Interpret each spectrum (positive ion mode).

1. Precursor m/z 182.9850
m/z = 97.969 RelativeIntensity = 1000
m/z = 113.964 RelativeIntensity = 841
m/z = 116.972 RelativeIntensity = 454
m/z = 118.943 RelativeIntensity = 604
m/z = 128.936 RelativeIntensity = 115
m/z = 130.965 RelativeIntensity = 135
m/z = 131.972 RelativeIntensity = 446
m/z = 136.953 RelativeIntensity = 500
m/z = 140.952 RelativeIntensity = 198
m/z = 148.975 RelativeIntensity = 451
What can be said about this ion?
Likely inorganic or metal-containing ion. Confidence 0.80. tR 12.4 min.

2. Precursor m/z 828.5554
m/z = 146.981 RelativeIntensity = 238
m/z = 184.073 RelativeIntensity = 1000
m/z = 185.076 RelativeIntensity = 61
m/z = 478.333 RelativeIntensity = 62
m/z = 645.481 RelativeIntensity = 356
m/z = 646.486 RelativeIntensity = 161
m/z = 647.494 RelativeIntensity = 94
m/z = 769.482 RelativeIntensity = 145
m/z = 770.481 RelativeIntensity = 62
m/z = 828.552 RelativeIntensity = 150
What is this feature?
Tentative composition C46H80NNaO8P+. Confidence 0.89. tR 7.4 min.
Assigned peaks: 828.552 C46H80NNaO8P+ precursor; 769.482 C43H71NaO8P+; 146.981 C2H5NaO4P+

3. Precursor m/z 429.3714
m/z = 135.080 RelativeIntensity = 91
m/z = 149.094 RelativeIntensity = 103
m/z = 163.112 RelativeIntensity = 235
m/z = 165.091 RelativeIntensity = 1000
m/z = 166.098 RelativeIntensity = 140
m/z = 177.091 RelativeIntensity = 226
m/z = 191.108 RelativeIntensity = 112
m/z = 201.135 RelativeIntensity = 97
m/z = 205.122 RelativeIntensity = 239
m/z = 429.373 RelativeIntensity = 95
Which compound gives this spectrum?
Ion formula C29H49O2+; adduct and structure open. A better scan would help confirm this. Confidence 0.97. tR 9.7 min.
Assigned peaks: 429.373 C29H49O2+ precursor; 205.122 C13H17O2+; 191.108 C12H15O2+; 177.091 C11H13O2+; 165.091 C10H13O2+; 163.112 C11H15O+; 149.094 C10H13O+; 135.080 C9H11O+

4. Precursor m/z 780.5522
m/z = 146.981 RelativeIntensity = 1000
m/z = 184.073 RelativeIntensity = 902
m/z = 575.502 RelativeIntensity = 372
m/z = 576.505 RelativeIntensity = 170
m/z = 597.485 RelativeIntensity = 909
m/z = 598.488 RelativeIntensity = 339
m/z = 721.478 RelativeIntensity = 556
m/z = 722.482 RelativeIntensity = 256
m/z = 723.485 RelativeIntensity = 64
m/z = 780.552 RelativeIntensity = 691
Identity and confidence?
Tentative composition C42H80NNaO8P+. Confidence 0.62. tR 12.1 min.
Assigned peaks: 780.552 C42H80NNaO8P+ precursor; 721.478 C39H71NaO8P+; 146.981 C2H5NaO4P+

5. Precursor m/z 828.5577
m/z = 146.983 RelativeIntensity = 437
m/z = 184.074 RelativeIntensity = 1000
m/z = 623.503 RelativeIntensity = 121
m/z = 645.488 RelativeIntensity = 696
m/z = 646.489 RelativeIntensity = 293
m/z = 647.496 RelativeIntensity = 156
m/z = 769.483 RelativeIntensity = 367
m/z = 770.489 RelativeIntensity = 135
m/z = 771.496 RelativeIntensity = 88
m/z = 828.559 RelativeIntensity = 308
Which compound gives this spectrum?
Tentative composition C46H80NNaO8P+. Likely class: Glycerophospholipids. Confidence 0.89. tR 7.7 min.
Assigned peaks: 828.559 C46H80NNaO8P+ precursor; 771.496 C43H73NaO8P+; 769.483 C43H71NaO8P+

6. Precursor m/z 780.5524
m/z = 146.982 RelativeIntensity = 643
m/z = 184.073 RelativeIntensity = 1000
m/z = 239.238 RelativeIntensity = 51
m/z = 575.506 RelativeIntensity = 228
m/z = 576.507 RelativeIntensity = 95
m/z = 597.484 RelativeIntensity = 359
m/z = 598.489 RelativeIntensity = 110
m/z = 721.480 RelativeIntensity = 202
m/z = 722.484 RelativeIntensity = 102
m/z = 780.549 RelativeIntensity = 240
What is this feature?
Tentative composition C42H80NNaO8P+. Confidence 0.62. tR 10.4 min.
Assigned peaks: 780.549 C42H80NNaO8P+ precursor; 721.480 C39H71NaO8P+; 239.238 C16H31O+; 146.982 C2H5NaO4P+

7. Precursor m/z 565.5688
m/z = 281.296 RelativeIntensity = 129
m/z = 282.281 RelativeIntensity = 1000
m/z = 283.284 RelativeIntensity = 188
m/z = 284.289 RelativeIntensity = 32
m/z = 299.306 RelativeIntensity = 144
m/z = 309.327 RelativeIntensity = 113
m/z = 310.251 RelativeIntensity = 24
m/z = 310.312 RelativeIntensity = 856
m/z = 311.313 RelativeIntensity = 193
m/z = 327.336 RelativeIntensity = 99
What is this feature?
Likely N-[2-(hexadecanoylamino)ethyl]octadecanamide, CCCCCCCCCCCCCCCCCC(=O)NCCNC(=O)CCCCCCCCCCCCCCC or a close isomer (C36H72N2O2, [M+H]+). Likely class: Fatty Acyls. Confidence 0.73. tR 9.3 min.
Assigned peaks: 327.336 C20H43N2O+; 310.312 C20H40NO+; 309.327 C20H41N2+; 299.306 C18H39N2O+; 282.281 C18H36NO+; 281.296 C18H37N2+
Structure candidates for C36H72N2O2 [M+H]+, most likely first: N-[2-(hexadecanoylamino)ethyl]octadecanamide, CCCCCCCCCCCCCCCCCC(=O)NCCNC(=O)CCCCCCCCCCCCCCC 0.73; other 0.27

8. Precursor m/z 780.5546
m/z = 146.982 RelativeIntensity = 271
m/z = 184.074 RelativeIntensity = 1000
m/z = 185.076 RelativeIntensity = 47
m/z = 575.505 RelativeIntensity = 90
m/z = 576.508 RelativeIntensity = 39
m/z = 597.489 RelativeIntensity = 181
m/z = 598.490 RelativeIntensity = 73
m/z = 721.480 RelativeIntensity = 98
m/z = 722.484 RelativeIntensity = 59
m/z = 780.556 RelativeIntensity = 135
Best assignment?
Tentative composition C42H80NNaO8P+. Likely class: Glycerophospholipids. Confidence 0.62. tR 7.3 min.
Assigned peaks: 780.556 C42H80NNaO8P+ precursor; 721.480 C39H71NaO8P+; 146.982 C2H5NaO4P+

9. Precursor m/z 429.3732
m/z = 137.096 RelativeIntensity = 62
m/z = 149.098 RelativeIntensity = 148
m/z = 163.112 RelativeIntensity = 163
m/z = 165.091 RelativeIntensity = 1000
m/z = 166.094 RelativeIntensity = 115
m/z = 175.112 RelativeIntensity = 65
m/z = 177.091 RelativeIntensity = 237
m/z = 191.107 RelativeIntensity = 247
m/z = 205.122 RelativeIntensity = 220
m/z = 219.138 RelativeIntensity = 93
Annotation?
Ion C29H49O2+, likely [M+H]+ of C29H48O2; structure open. Likely class: Prenol lipids. Confidence 0.72. tR 9.9 min.
Assigned peaks: 219.138 C14H19O2+; 205.122 C13H17O2+; 191.107 C12H15O2+; 177.091 C11H13O2+; 175.112 C12H15O+; 165.091 C10H13O2+; 163.112 C11H15O+; 149.098 C10H13O+; 137.096 C9H13O+
Structure candidates for C29H48O2 [M+H]+, most likely first: C=C(C)CCCC(C)CCCC(C)CCCC1(C)CCc2c(C)c(O)c(C)c(C)c2O1 0.30; C=C(C)C(CCC(C)CCCC(C)C)CCC1(C)CCc2c(C)c(O)c(C)c(C)c2O1 0.03; other 0.67

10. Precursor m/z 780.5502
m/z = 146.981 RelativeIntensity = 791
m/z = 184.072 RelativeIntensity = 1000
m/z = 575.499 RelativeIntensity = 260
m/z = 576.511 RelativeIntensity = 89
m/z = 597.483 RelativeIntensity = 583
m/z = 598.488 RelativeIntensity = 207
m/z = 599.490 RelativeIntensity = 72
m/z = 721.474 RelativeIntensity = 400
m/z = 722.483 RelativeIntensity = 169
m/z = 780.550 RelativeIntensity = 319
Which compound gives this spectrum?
Tentative composition C42H80NNaO8P+. Confidence 0.62. tR 12.1 min.
Assigned peaks: 780.550 C42H80NNaO8P+ precursor; 721.474 C39H71NaO8P+; 146.981 C2H5NaO4P+

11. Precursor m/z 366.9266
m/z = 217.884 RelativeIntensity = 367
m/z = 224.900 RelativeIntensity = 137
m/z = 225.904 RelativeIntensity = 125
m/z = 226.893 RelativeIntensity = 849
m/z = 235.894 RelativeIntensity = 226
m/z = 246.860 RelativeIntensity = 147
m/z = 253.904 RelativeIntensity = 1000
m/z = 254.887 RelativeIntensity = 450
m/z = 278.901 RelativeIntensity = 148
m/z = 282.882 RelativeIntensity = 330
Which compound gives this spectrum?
Likely inorganic or metal-containing ion. Confidence 0.80. tR 12.4 min.

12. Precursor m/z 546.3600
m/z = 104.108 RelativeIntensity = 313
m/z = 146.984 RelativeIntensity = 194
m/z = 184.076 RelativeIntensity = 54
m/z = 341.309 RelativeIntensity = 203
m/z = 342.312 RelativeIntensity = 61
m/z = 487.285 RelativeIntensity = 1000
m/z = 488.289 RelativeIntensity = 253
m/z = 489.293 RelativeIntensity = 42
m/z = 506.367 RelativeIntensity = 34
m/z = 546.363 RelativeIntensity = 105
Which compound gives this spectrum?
A weak lead: LPC 18:0, C26H54NO7P, [M+Na]+. tR 7.2 min.

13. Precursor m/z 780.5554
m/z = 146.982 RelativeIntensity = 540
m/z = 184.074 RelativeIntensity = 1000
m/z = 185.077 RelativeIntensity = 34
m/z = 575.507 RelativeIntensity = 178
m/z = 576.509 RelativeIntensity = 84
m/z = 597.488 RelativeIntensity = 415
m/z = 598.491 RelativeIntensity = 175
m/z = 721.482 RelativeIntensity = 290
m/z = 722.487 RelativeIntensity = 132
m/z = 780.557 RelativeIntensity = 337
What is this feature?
A weak lead: PC 36:5, C44H78NO8P, [M+H]+. Confidence 0.58. tR 7.9 min.
Assigned peaks: 780.557 C44H79NO8P+ precursor; 721.482 C41H70O8P+; 575.507 C37H67O4+; 146.982 C4H4O4P+

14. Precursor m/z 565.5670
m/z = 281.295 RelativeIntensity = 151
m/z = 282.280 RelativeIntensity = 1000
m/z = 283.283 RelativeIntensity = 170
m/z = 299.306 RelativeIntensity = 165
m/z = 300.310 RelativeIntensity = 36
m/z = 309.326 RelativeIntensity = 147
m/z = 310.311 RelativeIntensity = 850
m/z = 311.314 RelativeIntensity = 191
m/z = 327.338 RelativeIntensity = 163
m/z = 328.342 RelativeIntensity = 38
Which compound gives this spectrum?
Likely N-[2-(hexadecanoylamino)ethyl]octadecanamide, CCCCCCCCCCCCCCCCCC(=O)NCCNC(=O)CCCCCCCCCCCCCCC or a close isomer (C36H72N2O2, [M+H]+). Confidence 0.73. tR 9.3 min.
Assigned peaks: 327.338 C20H43N2O+; 310.311 C20H40NO+; 309.326 C20H41N2+; 299.306 C18H39N2O+; 282.280 C18H36NO+; 281.295 C18H37N2+
Structure candidates for C36H72N2O2 [M+H]+, most likely first: N-[2-(hexadecanoylamino)ethyl]octadecanamide, CCCCCCCCCCCCCCCCCC(=O)NCCNC(=O)CCCCCCCCCCCCCCC 0.73; other 0.27

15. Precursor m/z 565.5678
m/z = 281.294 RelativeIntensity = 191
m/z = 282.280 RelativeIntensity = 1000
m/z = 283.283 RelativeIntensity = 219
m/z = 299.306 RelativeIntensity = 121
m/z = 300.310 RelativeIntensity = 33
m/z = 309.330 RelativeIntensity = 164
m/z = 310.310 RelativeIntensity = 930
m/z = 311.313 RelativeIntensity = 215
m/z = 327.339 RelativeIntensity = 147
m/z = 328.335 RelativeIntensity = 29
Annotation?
Likely N-[2-(hexadecanoylamino)ethyl]octadecanamide, CCCCCCCCCCCCCCCCCC(=O)NCCNC(=O)CCCCCCCCCCCCCCC or a close isomer (C36H72N2O2, [M+H]+). Confidence 0.73. tR 9.2 min.
Assigned peaks: 327.339 C20H43N2O+; 310.310 C20H40NO+; 299.306 C18H39N2O+; 282.280 C18H36NO+; 281.294 C18H37N2+
Structure candidates for C36H72N2O2 [M+H]+, most likely first: N-[2-(hexadecanoylamino)ethyl]octadecanamide, CCCCCCCCCCCCCCCCCC(=O)NCCNC(=O)CCCCCCCCCCCCCCC 0.73; other 0.27

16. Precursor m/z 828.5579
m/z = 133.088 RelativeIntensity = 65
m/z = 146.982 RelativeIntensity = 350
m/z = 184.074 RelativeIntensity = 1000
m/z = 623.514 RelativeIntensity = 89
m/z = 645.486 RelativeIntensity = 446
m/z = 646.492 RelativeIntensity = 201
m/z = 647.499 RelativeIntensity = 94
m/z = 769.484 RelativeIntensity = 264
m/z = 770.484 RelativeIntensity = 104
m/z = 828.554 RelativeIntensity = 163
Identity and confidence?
Tentative composition C46H80NNaO8P+. Confidence 0.89. tR 7.6 min.
Assigned peaks: 828.554 C46H80NNaO8P+ precursor; 769.484 C43H71NaO8P+

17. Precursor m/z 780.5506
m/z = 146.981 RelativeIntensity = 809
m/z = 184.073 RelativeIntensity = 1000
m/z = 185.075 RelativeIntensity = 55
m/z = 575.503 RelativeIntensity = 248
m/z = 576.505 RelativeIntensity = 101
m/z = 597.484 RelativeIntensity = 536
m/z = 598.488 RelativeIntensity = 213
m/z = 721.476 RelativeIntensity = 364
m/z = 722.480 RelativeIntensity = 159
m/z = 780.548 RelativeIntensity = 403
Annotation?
Tentative composition C42H80NNaO8P+. Likely class: Glycerophospholipids. Confidence 0.62. tR 7.5 min.
Assigned peaks: 780.548 C42H80NNaO8P+ precursor; 721.476 C39H71NaO8P+; 146.981 C2H5NaO4P+

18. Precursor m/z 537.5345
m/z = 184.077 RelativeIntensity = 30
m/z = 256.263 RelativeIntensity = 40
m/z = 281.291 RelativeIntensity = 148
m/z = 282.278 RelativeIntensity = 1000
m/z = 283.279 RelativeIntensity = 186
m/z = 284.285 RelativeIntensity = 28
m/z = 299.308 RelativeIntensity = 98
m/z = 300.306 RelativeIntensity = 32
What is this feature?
[M+H]+ of C34H68N2O2; a weak lead is N-[2-(hexadecanoylamino)ethyl]hexadecanamide, CCCCCCCCCCCCCCCC(=O)NCCNC(=O)CCCCCCCCCCCCCCC or something close to it. Likely class: Fatty Acyls. Confidence 0.68. tR 11.2 min.
Assigned peaks: 299.308 C18H39N2O+; 282.278 C18H36NO+
Structure candidates for C34H68N2O2 [M+H]+, most likely first: N-[2-(hexadecanoylamino)ethyl]hexadecanamide, CCCCCCCCCCCCCCCC(=O)NCCNC(=O)CCCCCCCCCCCCCCC 0.68; other 0.32

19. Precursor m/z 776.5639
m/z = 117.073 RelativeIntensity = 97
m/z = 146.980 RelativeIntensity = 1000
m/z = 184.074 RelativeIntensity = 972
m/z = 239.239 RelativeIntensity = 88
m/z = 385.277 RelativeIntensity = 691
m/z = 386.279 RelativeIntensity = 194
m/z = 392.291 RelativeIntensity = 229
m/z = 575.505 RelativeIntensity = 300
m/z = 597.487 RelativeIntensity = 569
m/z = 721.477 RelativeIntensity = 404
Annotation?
Ion formula C45H79NO7P+; adduct and structure open. Likely class: Glycerophospholipids. Confidence 0.94. tR 10.0 min.
Assigned peaks: 575.505 C37H67O4+; 239.239 C16H31O+

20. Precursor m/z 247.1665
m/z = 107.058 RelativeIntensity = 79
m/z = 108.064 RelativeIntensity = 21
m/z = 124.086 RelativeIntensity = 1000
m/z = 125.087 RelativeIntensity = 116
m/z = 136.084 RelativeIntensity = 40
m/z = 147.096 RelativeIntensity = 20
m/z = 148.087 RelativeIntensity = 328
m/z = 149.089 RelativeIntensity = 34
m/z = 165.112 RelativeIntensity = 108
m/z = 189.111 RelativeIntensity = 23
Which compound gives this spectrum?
Tentative composition C12H19N6+. Confidence 0.74. tR 12.1 min.
Assigned peaks: 165.112 C8H13N4+; 148.087 C8H10N3+; 124.086 C6H10N3+; 107.058 C6H7N2+

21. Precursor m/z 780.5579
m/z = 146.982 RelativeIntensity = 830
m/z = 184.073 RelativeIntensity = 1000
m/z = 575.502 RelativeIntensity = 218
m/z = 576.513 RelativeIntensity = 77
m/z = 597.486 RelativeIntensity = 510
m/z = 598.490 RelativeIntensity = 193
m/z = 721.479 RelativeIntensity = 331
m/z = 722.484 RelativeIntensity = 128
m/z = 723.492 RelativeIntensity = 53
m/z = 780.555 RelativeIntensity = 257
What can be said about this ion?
A weak lead: PC 36:5, C44H78NO8P, [M+H]+. Confidence 0.58. tR 10.4 min.
Assigned peaks: 780.555 C44H79NO8P+ precursor; 723.492 C41H72O8P+; 721.479 C41H70O8P+; 575.502 C37H67O4+

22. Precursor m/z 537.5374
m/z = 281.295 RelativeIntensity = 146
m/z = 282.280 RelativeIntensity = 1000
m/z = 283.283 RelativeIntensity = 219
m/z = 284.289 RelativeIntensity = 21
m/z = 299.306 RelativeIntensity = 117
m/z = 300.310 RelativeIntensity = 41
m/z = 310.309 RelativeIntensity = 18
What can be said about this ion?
[M+H]+ of C34H68N2O2; a weak lead is N-[2-(hexadecanoylamino)ethyl]hexadecanamide, CCCCCCCCCCCCCCCC(=O)NCCNC(=O)CCCCCCCCCCCCCCC or something close to it. Confidence 0.68. tR 11.3 min.
Assigned peaks: 299.306 C18H39N2O+; 282.280 C18H36NO+; 281.295 C18H37N2+
Structure candidates for C34H68N2O2 [M+H]+, most likely first: N-[2-(hexadecanoylamino)ethyl]hexadecanamide, CCCCCCCCCCCCCCCC(=O)NCCNC(=O)CCCCCCCCCCCCCCC 0.68; other 0.32

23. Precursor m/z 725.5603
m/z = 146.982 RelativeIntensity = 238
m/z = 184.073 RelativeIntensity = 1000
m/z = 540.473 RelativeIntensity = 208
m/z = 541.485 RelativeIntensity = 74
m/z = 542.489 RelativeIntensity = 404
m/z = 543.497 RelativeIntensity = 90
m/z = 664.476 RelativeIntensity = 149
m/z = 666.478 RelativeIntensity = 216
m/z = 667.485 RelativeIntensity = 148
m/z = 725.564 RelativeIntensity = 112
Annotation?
Likely the lipid SM 36:4;O2 (C41H77N2O6P, [M+H]+). Confidence 0.77. tR 8.4 min.
Assigned peaks: 725.564 C41H78N2O6P+ precursor; 667.485 C37H68N2O6P+; 666.478 C38H69NO6P+; 540.473 C36H62NO2+; 184.073 C5H15NO4P+; 146.982 C4H4O4P+

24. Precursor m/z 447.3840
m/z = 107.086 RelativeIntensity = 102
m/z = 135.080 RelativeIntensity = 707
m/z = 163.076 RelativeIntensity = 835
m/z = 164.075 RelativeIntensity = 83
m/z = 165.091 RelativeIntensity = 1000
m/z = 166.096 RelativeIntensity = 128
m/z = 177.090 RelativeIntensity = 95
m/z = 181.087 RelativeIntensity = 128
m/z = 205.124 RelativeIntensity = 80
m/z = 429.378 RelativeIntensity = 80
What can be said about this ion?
Ion C29H51O3+, likely [M+H]+ of C29H50O3; structure open. Confidence 0.85. tR 10.1 min.
Assigned peaks: 205.124 C13H17O2+; 181.087 C10H13O3+; 177.090 C11H13O2+; 165.091 C10H13O2+; 163.076 C10H11O2+; 135.080 C9H11O+; 107.086 C8H11+
Structure candidates for C29H50O3 [M+H]+, most likely first: Tocopherylquinone, CC1=C(C)C(=O)C(CCC(C)(O)CCCC(C)CCCC(C)CCCC(C)C)=C(C)C1=O 0.50; CC1=C(C)C(=O)C2(CCC(C)CCCC(C)CCCC(C)CCCC(C)C)OC2(C)C1=O 0.06; CC1=C(C)C2=C(CCC(C)(CCCC(C)CCCC(C)CCCC(C)C)O2)C(C)(O)C1=O 0.06; Cc1c(O)c(C)c2c(c1CO)OC(C)(CCCC(C)CCCC(C)CCCC(C)C)CC2 0.05; CC1=C(C)C(C)(O)C(=O)C2=C1OC(C)(CCCC(C)CCCC(C)CCCC(C)C)CC2 0.04; other 0.29

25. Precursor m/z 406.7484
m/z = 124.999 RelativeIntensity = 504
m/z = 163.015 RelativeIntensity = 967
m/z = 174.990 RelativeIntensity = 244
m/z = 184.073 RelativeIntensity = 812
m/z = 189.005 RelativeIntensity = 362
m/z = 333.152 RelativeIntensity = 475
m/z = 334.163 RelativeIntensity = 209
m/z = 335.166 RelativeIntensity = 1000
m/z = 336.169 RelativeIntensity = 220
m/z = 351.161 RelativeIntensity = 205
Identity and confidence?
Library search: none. No formula scored well. tR 12.2 min.

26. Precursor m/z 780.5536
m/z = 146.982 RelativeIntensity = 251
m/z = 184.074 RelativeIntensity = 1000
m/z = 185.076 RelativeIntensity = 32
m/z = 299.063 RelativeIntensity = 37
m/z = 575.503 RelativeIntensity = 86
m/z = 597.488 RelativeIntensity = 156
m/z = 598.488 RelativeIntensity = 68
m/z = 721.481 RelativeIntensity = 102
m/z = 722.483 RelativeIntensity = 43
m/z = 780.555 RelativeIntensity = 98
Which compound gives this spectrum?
Tentative composition C42H80NNaO8P+. Likely class: Glycerophospholipids. Confidence 0.62. tR 7.3 min.
Assigned peaks: 780.555 C42H80NNaO8P+ precursor; 721.481 C39H71NaO8P+

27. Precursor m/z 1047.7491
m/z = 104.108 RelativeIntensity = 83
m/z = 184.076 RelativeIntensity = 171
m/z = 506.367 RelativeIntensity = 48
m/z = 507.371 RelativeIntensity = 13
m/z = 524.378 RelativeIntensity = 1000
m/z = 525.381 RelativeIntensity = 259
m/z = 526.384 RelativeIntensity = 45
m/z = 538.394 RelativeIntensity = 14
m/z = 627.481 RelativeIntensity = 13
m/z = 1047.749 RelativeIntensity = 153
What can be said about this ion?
Ion formula C52H109N2O14P2+; adduct and structure open. Some main peaks are unassigned, so the spectrum may be mixed. tR 7.2 min.

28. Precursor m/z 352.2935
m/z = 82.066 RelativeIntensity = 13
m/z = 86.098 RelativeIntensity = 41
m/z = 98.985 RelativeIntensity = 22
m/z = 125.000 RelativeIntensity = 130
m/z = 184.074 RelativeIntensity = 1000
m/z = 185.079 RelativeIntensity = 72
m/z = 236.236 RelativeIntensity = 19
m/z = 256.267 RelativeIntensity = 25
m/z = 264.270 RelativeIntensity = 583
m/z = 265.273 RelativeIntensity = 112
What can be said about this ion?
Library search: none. Ranked ion formulas (unconfirmed): C20H38N3O2+, score 0.11. tR 8.0 min.

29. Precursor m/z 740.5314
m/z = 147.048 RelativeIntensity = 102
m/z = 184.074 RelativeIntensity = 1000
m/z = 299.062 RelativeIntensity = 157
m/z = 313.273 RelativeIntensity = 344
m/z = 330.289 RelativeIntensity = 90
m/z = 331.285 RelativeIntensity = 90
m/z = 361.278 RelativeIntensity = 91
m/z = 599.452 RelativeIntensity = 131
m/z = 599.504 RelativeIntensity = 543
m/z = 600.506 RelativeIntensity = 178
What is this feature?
Tentative composition C41H75NO8P+. A better scan would help confirm this. Confidence 0.76. tR 9.5 min.
Assigned peaks: 599.504 C39H67O4+; 331.285 C19H39O4+; 313.273 C19H37O3+

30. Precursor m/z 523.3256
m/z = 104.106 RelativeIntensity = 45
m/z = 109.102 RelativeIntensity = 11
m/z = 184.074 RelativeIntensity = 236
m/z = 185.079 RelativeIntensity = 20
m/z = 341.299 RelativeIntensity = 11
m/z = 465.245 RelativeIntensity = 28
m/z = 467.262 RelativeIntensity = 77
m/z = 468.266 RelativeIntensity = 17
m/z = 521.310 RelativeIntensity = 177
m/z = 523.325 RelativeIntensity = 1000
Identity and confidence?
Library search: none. No formula scored well. Mass differences fit C4H8 to 467.262. By mass alone: 104.106 C5H14NO+. tR 8.3 min.

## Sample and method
Sample origin: Homo sapiens
Instrument: maXis
Run details: material: plasma
Project: S aureus infection biomarkers
Tags: GNPS, Metabolomics, plasma, human
